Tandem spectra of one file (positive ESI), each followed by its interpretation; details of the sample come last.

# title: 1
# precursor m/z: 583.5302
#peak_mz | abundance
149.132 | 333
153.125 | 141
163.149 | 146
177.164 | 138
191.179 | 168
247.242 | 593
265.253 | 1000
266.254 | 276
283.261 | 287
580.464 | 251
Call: C36H71O5+; most likely C36H70O5 as [M+H]+. No structure assigned. Class: Fatty Acyls. This scan alone may not settle the call. Confidence 0.89. Retention time: 414 s.
Peak assignments: m/z 265.253 C18H33O+ | m/z 247.242 C18H31+ | m/z 191.179 C14H23+ | m/z 177.164 C13H21+ | m/z 163.149 C12H19+
Candidates for C36H70O5 [M+H]+, with the chance of each: 0.22 12-(12-hydroxyoctadecanoyloxy)octadecanoic acid, CCCCCCC(O)CCCCCCCCCCC(=O)OC(CCCCCC)CCCCCCCCCCC(=O)O | 0.06 2-(12-hydroxyoctadecanoyloxy)octadecanoic acid, CCCCCCCCCCCCCCCCC(OC(=O)CCCCCCCCCCC(O)CCCCCC)C(=O)O | 0.05 12-(7-hydroxyoctadecanoyloxy)octadecanoic acid, CCCCCCCCCCCC(O)CCCCCC(=O)OC(CCCCCC)CCCCCCCCCCC(=O)O | 0.03 2-(18-hydroxyoctadecanoyloxy)octadecanoic acid, CCCCCCCCCCCCCCCCC(OC(=O)CCCCCCCCCCCCCCCCCO)C(=O)O | 0.64 other

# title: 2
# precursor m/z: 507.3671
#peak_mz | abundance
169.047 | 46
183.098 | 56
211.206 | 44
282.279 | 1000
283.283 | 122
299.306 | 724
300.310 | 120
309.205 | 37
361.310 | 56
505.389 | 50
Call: Ion formula probably C28H52NaO6+. This scan alone may not settle the call. Retention time: 379 s.

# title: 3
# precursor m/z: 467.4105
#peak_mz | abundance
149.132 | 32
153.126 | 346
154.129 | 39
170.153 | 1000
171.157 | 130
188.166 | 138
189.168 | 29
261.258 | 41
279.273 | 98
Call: Ion formula probably C29H55O4+. Much of the strong signal is not assigned to this ion. Retention time: 402 s.

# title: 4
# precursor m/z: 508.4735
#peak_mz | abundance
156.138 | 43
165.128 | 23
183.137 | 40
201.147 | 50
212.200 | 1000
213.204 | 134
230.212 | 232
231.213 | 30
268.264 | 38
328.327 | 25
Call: Ion formula probably C32H62NO3+. Confidence 0.69. Retention time: 416 s.
Peak assignments: m/z 230.212 C13H28NO2+ | m/z 212.200 C13H26NO+ | m/z 201.147 C11H21O3+ | m/z 183.137 C11H19O2+ | m/z 156.138 C9H18NO+

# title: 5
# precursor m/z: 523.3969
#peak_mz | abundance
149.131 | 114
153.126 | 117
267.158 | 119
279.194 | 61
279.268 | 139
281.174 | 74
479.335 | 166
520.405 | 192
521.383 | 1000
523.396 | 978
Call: Ion formula probably C29H56NaO6+. Retention time: 380 s.

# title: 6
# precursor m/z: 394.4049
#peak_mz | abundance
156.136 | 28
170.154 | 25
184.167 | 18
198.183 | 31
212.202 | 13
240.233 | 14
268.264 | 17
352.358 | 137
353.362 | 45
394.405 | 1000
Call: Composition C26H52NO+; not identified further. This scan alone may not settle the call. Confidence 0.94. Retention time: 410 s.
Peak assignments: m/z 394.405 C26H52NO+ precursor | m/z 352.358 C23H46NO+ loss of C3H6 | m/z 268.264 C17H34NO+ loss of C9H18 | m/z 170.154 C10H20NO+

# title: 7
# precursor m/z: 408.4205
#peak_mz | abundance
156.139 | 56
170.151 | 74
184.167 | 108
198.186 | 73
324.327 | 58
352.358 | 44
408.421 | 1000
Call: Ion formula probably C27H54NO+. This scan alone may not settle the call. Retention time: 406 s.

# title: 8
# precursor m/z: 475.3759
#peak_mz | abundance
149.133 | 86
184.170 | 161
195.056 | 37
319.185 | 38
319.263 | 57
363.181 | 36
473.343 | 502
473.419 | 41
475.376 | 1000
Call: Composition C28H52NaO4+; not identified further. This ion alone may not settle the call. Retention time: 390 s.

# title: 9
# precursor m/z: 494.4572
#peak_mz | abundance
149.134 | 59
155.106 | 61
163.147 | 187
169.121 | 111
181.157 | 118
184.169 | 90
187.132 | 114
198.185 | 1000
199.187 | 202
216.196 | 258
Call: C31H60NO3+; most likely C31H59NO3 as [M+H]+. No structure assigned. Class: Fatty Acyls. Confidence 0.83. Retention time: 411 s.
Peak assignments: m/z 216.196 C12H26NO2+ | m/z 198.185 C12H24NO+ | m/z 187.132 C10H19O3+ | m/z 184.169 C11H22NO+ | m/z 163.147 C12H19+ | m/z 155.106 C9H15O2+

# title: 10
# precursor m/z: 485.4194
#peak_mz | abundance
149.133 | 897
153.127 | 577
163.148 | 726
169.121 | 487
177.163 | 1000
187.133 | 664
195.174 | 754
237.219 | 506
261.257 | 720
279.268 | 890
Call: Ion formula probably C29H57O5+. Confidence 0.53. Retention time: 382 s.
Peak assignments: m/z 279.268 C19H35O+ | m/z 261.257 C19H33+ | m/z 195.174 C13H23O+ | m/z 187.133 C10H19O3+ | m/z 177.163 C13H21+ | m/z 169.121 C10H17O2+ | m/z 163.148 C12H19+ | m/z 153.127 C10H17O+

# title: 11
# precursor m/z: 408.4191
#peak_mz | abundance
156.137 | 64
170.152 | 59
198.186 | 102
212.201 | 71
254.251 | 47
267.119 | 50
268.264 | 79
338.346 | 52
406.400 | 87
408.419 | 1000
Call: Tentatively N-pentyldocos-11-enamide, CCCCCCCCCCC=CCCCCCCCCCC(=O)NCCCCC or a related isomer (C27H53NO, [M+H]+). Retention time: 397 s.

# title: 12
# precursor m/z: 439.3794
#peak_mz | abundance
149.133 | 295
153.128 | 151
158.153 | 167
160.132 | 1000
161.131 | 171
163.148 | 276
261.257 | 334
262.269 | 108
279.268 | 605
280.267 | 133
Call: Composition C27H51O4+; not identified further. Class: Fatty Acyls. Confidence 0.95. Retention time: 377 s.
Peak assignments: m/z 279.268 C19H35O+ loss of C8H16O3 | m/z 261.257 C19H33+ loss of C8H18O4 | m/z 163.148 C12H19+ | m/z 161.131 C12H17+ | m/z 153.128 C10H17O+

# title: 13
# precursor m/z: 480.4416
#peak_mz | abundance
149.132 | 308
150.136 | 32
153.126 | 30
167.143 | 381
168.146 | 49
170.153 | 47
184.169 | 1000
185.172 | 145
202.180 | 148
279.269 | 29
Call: Tentatively the lipid Cer 30:2;O2 (C30H57NO3, [M+H]+). Confidence 0.51. Retention time: 409 s.
Peak assignments: m/z 202.180 C11H24NO2+ | m/z 184.169 C11H22NO+ | m/z 167.143 C11H19O+

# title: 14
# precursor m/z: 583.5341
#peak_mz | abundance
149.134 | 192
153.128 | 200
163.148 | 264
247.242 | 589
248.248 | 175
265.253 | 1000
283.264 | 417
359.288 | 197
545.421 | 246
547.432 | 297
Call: Low-mass fragments fit 163.148 C12H19+. Retention time: 408 s.

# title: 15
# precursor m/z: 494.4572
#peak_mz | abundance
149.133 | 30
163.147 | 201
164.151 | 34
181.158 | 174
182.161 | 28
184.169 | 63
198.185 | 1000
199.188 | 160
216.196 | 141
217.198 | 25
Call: Ion formula probably C31H60NO3+. Class: Fatty Acyls. Confidence 0.87. Retention time: 415 s.
Peak assignments: m/z 216.196 C12H26NO2+ | m/z 198.185 C12H24NO+ | m/z 184.169 C11H22NO+ | m/z 181.158 C12H21O+

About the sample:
Mass spectrometer: maXis
Run type: standard
Method: LC-MS/MS, maXis Q-ToF, positive mode
Material: synthetic acyl ester mixture with fatty acid C19:1
Dataset: Synthetic mixtures of acyl esters
Accession: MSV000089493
